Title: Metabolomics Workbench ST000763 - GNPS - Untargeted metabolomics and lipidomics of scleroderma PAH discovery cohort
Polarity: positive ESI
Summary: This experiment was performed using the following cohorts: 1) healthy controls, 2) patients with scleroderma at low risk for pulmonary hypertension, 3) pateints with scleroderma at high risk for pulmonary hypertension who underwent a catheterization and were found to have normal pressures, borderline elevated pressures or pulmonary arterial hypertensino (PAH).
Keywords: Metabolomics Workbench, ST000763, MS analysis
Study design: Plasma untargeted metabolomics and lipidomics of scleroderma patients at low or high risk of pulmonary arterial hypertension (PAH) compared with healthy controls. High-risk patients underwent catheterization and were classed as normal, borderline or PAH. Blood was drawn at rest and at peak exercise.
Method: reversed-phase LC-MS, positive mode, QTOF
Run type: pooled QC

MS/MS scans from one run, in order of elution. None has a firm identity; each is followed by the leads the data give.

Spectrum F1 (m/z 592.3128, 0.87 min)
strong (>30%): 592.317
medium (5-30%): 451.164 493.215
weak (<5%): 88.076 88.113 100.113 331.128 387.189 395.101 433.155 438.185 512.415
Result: Fragments with one fitting formula: 100.113 C6H14N+, 88.113 C5H14N+. No confident formula. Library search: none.

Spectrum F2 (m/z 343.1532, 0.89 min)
strong (>30%): 163.075 [C10H11O2+]
medium (5-30%): 105.035 [C7H5O+] 343.152 [C20H23O5+ (precursor)]
weak (<5%): 100.108 121.105 175.013 227.048 283.118 283.181 287.072 290.256 308.262 326.221 326.265
Result: Best ion formula, uncertain: C20H23O5+. This ion alone may not settle the call.

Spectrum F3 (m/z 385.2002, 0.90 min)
strong (>30%): 133.064 [C9H9O+] 251.129 [C14H19O4+]
medium (5-30%): 385.202 [C23H29O5+ (precursor)]
weak (<5%): 105.070 119.085 151.076 171.117 233.117 325.153 339.104 339.194 350.280 353.183 367.191
Result: Ion C23H29O5+, likely [M+H]+ of C23H28O5; structure open.

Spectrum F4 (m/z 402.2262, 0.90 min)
strong (>30%): 133.065 [C9H9O+] 251.128 [C14H19O4+]
medium (5-30%): 385.201 [C23H29O5+] 402.229 [C23H32NO5+ (precursor)]
weak (<5%): 105.070 156.091 171.116 [C13H15+] 189.127 235.131 321.185 339.194 367.192
Result: Best ion formula, uncertain: C23H32NO5+.

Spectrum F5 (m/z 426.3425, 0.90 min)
strong (>30%): 409.315 [C21H45O7+] 426.340 [C21H48NO7+ (precursor)]
medium (5-30%): 89.060 [C4H9O2+] 100.113 133.086 [C6H13O3+] 177.113 [C8H17O4+] 259.229 283.177 [C12H27O7+] 391.280
weak (<5%): 215.194 391.295 408.355 409.158 409.197
Result: Ion C21H48NO7+, likely [M+NH4]+ of C21H44O7; structure open. Likely class: Organooxygen compounds. This scan alone may not settle the call.
Ranked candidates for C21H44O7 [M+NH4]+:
  0.42 CCCCCCCCCOCCOCCOCCOCCOCCOCCO
  0.58 none of these

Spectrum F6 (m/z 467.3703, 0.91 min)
strong (>30%): 389.343 [C26H45O2+] 394.091 413.341 [C28H45O2+] 431.352 [C28H47O3+] 449.364 [C28H49O4+] 450.151 467.373 [C28H51O5+ (precursor)]
medium (5-30%): 338.018 351.096 403.359 [C27H47O2+] 407.159 421.378 449.345 450.314
Result: Best ion formula, uncertain: C28H51O5+. This scan alone may not settle the call.

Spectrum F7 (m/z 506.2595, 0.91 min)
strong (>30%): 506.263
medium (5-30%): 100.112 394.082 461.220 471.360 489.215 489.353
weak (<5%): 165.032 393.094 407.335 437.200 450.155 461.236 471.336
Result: Losses from the precursor: CH3NO to 461.236. Fragments with one fitting formula: 100.112 C6H14N+. No confident formula. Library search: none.

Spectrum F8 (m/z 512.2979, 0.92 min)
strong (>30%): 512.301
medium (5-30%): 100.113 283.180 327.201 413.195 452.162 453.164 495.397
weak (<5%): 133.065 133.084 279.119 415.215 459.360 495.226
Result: Best ion formula, uncertain: C23H47NO9P+. This spectrum alone may not be enough to confirm it.

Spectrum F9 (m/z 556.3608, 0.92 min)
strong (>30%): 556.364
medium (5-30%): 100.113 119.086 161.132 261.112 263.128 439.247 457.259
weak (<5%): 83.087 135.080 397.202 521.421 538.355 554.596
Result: Fragments with one fitting formula: 161.132 C12H17+, 119.086 C9H11+, 100.113 C6H14N+, 83.087 C6H11+. Ranked ion formulas (unconfirmed): C33H50NO6+ (91% of fragment height). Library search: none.

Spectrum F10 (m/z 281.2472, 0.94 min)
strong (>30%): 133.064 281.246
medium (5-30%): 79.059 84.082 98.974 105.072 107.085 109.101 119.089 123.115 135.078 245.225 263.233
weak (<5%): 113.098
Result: Composition C18H33O2+; not identified further. This scan alone may not settle the call.

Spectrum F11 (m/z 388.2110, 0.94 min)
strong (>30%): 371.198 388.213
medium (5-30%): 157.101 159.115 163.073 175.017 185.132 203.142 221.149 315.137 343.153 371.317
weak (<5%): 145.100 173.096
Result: Losses from the precursor: C2H7N to 343.153, C8H13NO5 to 185.132. No confident formula. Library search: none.

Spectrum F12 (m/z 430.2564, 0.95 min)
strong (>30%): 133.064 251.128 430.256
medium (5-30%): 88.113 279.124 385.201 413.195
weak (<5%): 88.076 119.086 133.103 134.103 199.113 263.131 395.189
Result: Losses from the precursor: C2H7N to 385.201. Fragments with one fitting formula: 88.113 C5H14N+, 88.076 C4H10NO+. Ranked ion formulas (unconfirmed): C25H36NO5+ (75% of fragment height). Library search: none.

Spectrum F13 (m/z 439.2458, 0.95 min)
strong (>30%): 119.085 [C9H11+] 261.112 [C15H17O4+] 439.248 [C27H35O5+ (precursor)]
medium (5-30%): 100.113 133.066 [C9H9O+] 263.129 [C15H19O4+] 292.218 305.176 [C18H25O4+] 338.203 385.307 404.331 421.334
weak (<5%): 135.076 319.151
Result: Best ion formula, uncertain: C27H35O5+.

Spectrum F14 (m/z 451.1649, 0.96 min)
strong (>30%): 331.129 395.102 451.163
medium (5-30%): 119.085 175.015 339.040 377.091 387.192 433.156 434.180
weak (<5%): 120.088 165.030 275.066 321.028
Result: Losses from the precursor: H2O to 433.156, C4H8 to 395.102. Fragments with one fitting formula: 119.085 C9H11+. No confident formula. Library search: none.

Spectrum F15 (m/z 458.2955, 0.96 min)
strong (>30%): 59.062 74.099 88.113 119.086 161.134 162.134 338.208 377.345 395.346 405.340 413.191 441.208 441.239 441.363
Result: Fragments with one fitting formula: 161.134 C12H17+, 119.086 C9H11+, 88.113 C5H14N+. No confident formula. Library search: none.

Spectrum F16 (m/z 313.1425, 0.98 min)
strong (>30%): 91.056 [C7H7+] 149.023 [C8H5O3+] 313.144 [C19H21O4+ (precursor)]
medium (5-30%): 205.086 [C12H13O3+] 268.175
weak (<5%): 65.041 98.985 119.091 121.028 155.048 159.081 215.142 [C15H19O+] 239.073 253.145
Result: [M+H]+ of C19H20O4; probably Benzyl butyl phthalate, CCCCOC(=O)c1ccccc1C(=O)OCc1ccccc1 or a near isomer. Likely class: Benzene and substituted derivatives.
Ranked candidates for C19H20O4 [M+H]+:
  0.45 Benzyl butyl phthalate, CCCCOC(=O)c1ccccc1C(=O)OCc1ccccc1
  0.55 none of these

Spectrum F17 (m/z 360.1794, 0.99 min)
strong (>30%): 163.075 [C10H11O2+]
medium (5-30%): 105.034 [C7H5O+] 343.154 [C20H23O5+] 360.181 [C20H26NO5+ (precursor)]
weak (<5%): 77.040
Result: [M+NH4]+ of C20H22O5; a weak lead is Di(propylene glycol) dibenzoate, CC(COCC(C)OC(=O)c1ccccc1)OC(=O)c1ccccc1 or something close to it.
Ranked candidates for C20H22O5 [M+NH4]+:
  0.40 Di(propylene glycol) dibenzoate, CC(COCC(C)OC(=O)c1ccccc1)OC(=O)c1ccccc1
  0.08 3-(3-benzoyloxypropoxy)propyl benzoate, O=C(OCCCOCCCOC(=O)c1ccccc1)c1ccccc1
  0.04 2-(2-benzoyloxypropoxy)propyl benzoate, CC(COC(=O)c1ccccc1)OCC(C)OC(=O)c1ccccc1
  0.03 2-(1-benzoyloxypropan-2-yloxy)propyl benzoate, CC(COC(=O)c1ccccc1)OC(C)COC(=O)c1ccccc1
  0.45 none of these

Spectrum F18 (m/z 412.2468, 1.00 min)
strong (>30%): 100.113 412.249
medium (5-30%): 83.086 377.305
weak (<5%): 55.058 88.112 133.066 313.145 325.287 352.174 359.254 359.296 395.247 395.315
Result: Fragments with one fitting formula: 100.113 C6H14N+, 83.086 C6H11+. No confident formula. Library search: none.

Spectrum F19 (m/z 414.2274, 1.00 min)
strong (>30%): 263.128 [C15H19O4+] 397.201 [C24H29O5+]
medium (5-30%): 95.050 [C6H7O+] 119.085 [C9H11+] 133.065 [C9H9O+] 135.081 [C9H11O+]
weak (<5%): 69.036 83.050 88.113 107.085 111.043 129.056 159.118 247.132 [C15H19O3+]
Result: Ion C24H32NO5+, likely [M+NH4]+ of C24H28O5; structure open.

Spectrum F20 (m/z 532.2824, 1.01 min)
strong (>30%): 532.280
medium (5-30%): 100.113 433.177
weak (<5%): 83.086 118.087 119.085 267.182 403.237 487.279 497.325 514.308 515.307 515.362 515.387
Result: Fragments with one fitting formula: 118.087 C5H12NO2+, 100.113 C6H14N+, 83.086 C6H11+. No confident formula. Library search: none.

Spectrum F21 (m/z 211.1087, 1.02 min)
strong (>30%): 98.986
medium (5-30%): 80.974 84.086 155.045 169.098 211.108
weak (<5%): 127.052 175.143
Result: Composition C8H20O4P+; not identified further. This scan alone may not settle the call. Some main peaks are unassigned, so the spectrum may be mixed.

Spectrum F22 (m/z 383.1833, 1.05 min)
strong (>30%): 133.064 [C9H9O+] 301.140 [C16H22NaO4+]
medium (5-30%): 59.062 100.113 116.144 157.101 [C12H13+] 159.120 231.102 [C14H15O3+] 233.117 249.114 [C14H17O4+] 265.140 [C13H22NaO4+] 322.985 325.283 365.311
Result: Best ion formula, uncertain: C21H28NaO5+.

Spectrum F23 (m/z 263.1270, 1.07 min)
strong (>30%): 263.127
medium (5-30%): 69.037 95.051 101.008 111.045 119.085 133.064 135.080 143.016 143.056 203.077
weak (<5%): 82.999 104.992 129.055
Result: Composition C15H19O4+; not identified further. This scan alone may not settle the call.

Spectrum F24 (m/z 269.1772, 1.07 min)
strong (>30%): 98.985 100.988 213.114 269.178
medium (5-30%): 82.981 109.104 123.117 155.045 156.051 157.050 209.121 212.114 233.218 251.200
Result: Losses from the precursor: C4H8 to 213.114. Fragments with one fitting formula: 123.117 C9H15+. No confident formula. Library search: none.

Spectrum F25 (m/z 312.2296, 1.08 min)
strong (>30%): 98.985 [H4O4P+] 155.046 [C4H12O4P+] 211.109 [C8H20O4P+] 267.171 [C12H28O4P+] 312.230 [C14H35NO4P+ (precursor)]
weak (<5%): 57.072 80.973 295.194
Result: Ion C14H35NO4P+, likely [M+NH4]+ of C14H31O4P; structure open. Likely class: Organic phosphoric acids and derivatives.
Ranked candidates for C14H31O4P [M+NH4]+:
  0.11 dibutyl hexyl phosphate, CCCCCCOP(=O)(OCCCC)OCCCC
  0.04 butyl ethyl octyl phosphate, CCCCCCCCOP(=O)(OCC)OCCCC
  0.85 none of these

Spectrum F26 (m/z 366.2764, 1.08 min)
strong (>30%): 88.113 [C5H14N+] 100.113 [C6H14N+] 267.171 [C12H28O4P+] 366.276 [C18H41NO4P+ (precursor)]
medium (5-30%): 83.087 [C6H11+] 88.076 [C4H10NO+] 98.985 [H4O4P+] 155.046 [C4H12O4P+] 211.109 [C8H20O4P+]
weak (<5%): 55.057 265.148 279.094
Result: Best ion formula, uncertain: C18H41NO4P+. Likely class: Organic phosphoric acids and derivatives.

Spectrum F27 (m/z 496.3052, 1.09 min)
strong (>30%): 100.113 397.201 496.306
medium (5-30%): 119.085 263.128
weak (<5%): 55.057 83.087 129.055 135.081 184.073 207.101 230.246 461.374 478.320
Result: Ranked ion formulas (unconfirmed): C30H42NO5+ (78% of fragment height); C23H47NO8P+ (83% of fragment height). Assuming C30H42NO5+: fragment formulas: 397.201 C24H29O5+, 263.128 C15H19O4+, 119.085 C9H11+, 100.113 C6H14N+. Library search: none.

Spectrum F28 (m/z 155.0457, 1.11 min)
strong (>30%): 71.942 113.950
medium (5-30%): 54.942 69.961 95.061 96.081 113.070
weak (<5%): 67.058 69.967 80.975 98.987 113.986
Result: Reads as inorganic or metal-containing ion.

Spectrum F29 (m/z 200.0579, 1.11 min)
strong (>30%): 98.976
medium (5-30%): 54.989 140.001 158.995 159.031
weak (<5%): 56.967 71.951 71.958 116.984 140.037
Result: Likely calcium adduct ion: CaC7H14NO3+.
